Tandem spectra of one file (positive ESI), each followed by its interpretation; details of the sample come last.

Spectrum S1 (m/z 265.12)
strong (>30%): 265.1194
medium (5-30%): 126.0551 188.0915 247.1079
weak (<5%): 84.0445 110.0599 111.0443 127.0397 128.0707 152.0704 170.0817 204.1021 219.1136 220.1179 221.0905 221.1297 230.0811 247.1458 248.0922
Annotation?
By mass alone: 170.0817 C8H12NO3+, 152.0704 C8H10NO2+, 126.0551 C6H8NO2+, 111.0443 C6H7O2+, 84.0445 C4H6NO+. No formula scored well. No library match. It comes off at 1.2 min.

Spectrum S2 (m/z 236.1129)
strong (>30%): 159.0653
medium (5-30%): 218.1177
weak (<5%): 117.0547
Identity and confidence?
By mass alone: 159.0653 C7H11O4+. No formula scored well. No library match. It comes off at 1.2 min.

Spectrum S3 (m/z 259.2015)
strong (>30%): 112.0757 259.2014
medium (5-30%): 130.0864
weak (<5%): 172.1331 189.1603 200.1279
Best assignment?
By mass alone: 130.0864 C6H12NO2+, 112.0757 C6H10NO+. No formula scored well. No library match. It comes off at 1.3 min.

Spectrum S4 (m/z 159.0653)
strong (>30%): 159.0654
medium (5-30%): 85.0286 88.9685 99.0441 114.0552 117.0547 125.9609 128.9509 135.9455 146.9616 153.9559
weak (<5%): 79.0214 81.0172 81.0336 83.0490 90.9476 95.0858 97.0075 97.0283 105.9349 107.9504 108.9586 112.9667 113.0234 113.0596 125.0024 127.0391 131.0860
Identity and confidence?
By mass alone: 127.0391 C6H7O3+, 117.0547 C5H9O3+, 114.0552 C5H8NO2+, 113.0596 C6H9O2+, 113.0234 C5H5O3+, 99.0441 C5H7O2+, 97.0283 C5H5O2+, 85.0286 C4H5O2+, 83.0490 C5H7O+, 81.0336 C5H5O+. No formula scored well. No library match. It comes off at 0.8 min.

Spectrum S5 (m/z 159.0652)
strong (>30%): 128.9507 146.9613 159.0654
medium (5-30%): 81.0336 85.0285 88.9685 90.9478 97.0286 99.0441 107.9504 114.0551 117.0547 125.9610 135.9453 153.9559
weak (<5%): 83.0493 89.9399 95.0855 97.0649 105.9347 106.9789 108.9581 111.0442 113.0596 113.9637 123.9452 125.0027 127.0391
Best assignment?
By mass alone: 117.0547 C5H9O3+, 114.0551 C5H8NO2+, 113.0596 C6H9O2+, 99.0441 C5H7O2+, 97.0286 C5H5O2+, 85.0285 C4H5O2+, 83.0493 C5H7O+, 81.0336 C5H5O+. No formula scored well. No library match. It comes off at 1.2 min.

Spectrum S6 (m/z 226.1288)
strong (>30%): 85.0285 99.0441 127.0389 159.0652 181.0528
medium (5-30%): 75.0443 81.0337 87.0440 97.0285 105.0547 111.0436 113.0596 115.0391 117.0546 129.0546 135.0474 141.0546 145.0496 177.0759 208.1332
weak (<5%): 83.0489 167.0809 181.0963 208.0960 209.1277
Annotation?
By mass alone: 105.0547 C4H9O3+, 75.0443 C3H7O2+. No formula scored well. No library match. It comes off at 1.0 min.

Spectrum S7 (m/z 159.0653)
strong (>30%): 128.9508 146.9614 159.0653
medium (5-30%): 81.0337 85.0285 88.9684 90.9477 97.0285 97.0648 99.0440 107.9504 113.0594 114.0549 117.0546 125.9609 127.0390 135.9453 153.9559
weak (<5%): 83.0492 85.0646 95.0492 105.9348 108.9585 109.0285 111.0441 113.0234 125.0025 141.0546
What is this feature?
By mass alone: 141.0546 C7H9O3+, 127.0390 C6H7O3+, 117.0546 C5H9O3+, 114.0549 C5H8NO2+, 113.0594 C6H9O2+, 113.0234 C5H5O3+, 111.0441 C6H7O2+, 99.0440 C5H7O2+, 97.0648 C6H9O+, 97.0285 C5H5O2+, 95.0492 C6H7O+, 85.0646 C5H9O+, 85.0285 C4H5O2+, 83.0492 C5H7O+, 81.0337 C5H5O+. No formula scored well. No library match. It comes off at 1.1 min.

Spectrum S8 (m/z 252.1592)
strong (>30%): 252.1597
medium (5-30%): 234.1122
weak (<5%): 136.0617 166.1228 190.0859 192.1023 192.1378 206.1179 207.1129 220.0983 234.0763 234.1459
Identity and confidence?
By mass alone: 166.1228 C10H16NO+. No formula scored well. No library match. It comes off at 1.3 min.

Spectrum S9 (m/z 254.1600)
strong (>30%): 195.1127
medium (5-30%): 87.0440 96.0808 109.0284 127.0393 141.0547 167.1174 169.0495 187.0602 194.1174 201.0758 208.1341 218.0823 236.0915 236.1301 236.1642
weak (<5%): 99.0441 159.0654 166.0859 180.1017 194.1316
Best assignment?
No formula scored well. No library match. It comes off at 1.1 min.

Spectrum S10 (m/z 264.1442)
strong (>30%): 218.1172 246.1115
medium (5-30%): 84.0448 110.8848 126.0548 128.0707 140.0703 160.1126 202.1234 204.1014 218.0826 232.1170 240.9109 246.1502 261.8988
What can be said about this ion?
By mass alone: 160.1126 C11H14N+, 128.0707 C6H10NO2+, 84.0448 C4H6NO+. No formula scored well. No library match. It comes off at 0.7 min.

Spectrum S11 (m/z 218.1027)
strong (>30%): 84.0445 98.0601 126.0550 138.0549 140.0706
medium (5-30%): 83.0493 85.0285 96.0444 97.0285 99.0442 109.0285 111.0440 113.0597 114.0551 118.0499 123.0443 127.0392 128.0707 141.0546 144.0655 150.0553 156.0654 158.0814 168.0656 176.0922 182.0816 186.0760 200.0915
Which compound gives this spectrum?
By mass alone: 158.0814 C7H12NO3+, 156.0654 C7H10NO3+, 144.0655 C6H10NO3+, 141.0546 C7H9O3+, 140.0706 C7H10NO2+, 128.0707 C6H10NO2+, 127.0392 C6H7O3+, 126.0550 C6H8NO2+, 118.0499 C4H8NO3+, 114.0551 C5H8NO2+, 113.0597 C6H9O2+, 111.0440 C6H7O2+, 99.0442 C5H7O2+, 98.0601 C5H8NO+, 97.0285 C5H5O2+, 96.0444 C5H6NO+, 85.0285 C4H5O2+, 84.0445 C4H6NO+, 83.0493 C5H7O+. Often a marker: 84.0445 (glutamate or glutamine fragment); isomers are possible. No formula scored well. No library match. It comes off at 0.9 min.

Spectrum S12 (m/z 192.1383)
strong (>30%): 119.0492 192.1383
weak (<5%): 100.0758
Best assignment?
By mass alone: 100.0758 C5H10NO+. No formula scored well. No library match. It comes off at 1.1 min.

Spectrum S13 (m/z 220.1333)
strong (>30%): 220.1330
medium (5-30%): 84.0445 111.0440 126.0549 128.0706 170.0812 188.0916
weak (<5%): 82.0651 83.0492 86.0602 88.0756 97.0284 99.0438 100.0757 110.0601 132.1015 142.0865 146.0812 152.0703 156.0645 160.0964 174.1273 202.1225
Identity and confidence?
By mass alone: 152.0703 C8H10NO2+, 128.0706 C6H10NO2+, 126.0549 C6H8NO2+, 111.0440 C6H7O2+, 110.0601 C6H8NO+, 100.0757 C5H10NO+, 99.0438 C5H7O2+, 97.0284 C5H5O2+, 88.0756 C4H10NO+, 86.0602 C4H8NO+, 84.0445 C4H6NO+, 83.0492 C5H7O+, 82.0651 C5H8N+. Often a marker: 84.0445 (glutamate or glutamine fragment); isomers are possible. No formula scored well. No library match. It comes off at 1.3 min.

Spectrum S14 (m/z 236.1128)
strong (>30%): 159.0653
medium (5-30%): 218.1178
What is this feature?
By mass alone: 159.0653 C7H11O4+. No formula scored well. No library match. It comes off at 1.3 min.

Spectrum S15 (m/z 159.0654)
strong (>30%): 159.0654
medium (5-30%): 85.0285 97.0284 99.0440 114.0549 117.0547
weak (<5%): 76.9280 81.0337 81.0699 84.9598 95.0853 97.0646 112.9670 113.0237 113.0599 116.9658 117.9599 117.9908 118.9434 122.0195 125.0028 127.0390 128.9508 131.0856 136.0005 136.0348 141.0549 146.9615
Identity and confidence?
By mass alone: 141.0549 C7H9O3+, 127.0390 C6H7O3+, 117.0547 C5H9O3+, 114.0549 C5H8NO2+, 113.0599 C6H9O2+, 113.0237 C5H5O3+, 99.0440 C5H7O2+, 97.0646 C6H9O+, 97.0284 C5H5O2+, 85.0285 C4H5O2+, 81.0699 C6H9+, 81.0337 C5H5O+. No formula scored well. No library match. It comes off at 0.7 min.

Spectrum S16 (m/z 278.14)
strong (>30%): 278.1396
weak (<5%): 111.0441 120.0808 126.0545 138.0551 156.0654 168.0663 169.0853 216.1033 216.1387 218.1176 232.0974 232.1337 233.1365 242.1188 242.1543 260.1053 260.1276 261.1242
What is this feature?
By mass alone: 156.0654 C7H10NO3+, 138.0551 C7H8NO2+, 120.0808 C8H10N+, 111.0441 C6H7O2+. Often a marker: 120.0808 (phenylalanine immonium); isomers are possible. No formula scored well. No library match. It comes off at 1.1 min.

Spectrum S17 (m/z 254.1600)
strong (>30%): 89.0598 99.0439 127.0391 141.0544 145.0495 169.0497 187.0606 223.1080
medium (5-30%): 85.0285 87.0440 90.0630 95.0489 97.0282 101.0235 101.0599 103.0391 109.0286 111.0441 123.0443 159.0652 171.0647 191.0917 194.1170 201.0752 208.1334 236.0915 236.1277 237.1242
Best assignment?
By mass alone: 89.0598 C4H9O2+. Often a marker: 89.0598 (polyethylene glycol unit); isomers are possible. No formula scored well. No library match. It comes off at 0.9 min.

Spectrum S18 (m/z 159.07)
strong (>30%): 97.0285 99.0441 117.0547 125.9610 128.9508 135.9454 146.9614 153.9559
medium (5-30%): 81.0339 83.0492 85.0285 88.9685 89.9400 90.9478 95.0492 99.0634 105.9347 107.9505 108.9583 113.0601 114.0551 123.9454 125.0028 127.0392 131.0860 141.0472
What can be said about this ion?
Reads as inorganic or metal-containing ion. A better scan would help confirm this. It comes off at 1.3 min.

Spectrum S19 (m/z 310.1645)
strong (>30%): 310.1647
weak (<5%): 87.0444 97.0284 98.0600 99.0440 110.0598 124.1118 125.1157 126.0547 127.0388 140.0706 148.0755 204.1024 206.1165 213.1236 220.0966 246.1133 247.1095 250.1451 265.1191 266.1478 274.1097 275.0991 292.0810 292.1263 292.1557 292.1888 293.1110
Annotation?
By mass alone: 140.0706 C7H10NO2+, 127.0388 C6H7O3+, 126.0547 C6H8NO2+, 124.1118 C8H14N+, 110.0598 C6H8NO+, 99.0440 C5H7O2+, 98.0600 C5H8NO+, 97.0284 C5H5O2+, 87.0444 C4H7O2+. No formula scored well. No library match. It comes off at 1.3 min.

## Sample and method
Source given for the study: environmental samples
MS platform: Q Exactive
Study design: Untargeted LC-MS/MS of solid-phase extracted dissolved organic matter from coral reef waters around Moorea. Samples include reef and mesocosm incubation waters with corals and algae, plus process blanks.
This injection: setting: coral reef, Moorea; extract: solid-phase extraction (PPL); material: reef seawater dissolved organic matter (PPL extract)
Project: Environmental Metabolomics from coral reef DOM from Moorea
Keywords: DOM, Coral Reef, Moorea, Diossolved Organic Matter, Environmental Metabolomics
